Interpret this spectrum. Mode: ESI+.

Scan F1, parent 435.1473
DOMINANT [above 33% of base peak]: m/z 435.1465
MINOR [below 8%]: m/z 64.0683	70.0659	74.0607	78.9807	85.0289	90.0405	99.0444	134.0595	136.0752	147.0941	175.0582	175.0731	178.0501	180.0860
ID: Fragments with one fitting formula: 99.0444 C5H7O2+, 85.0289 C4H5O2+, 74.0607 C3H8NO+. Collision energy 27.5.

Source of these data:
Source given for the study: Coptis chinensis
Acquired on: Q Exactive
Title: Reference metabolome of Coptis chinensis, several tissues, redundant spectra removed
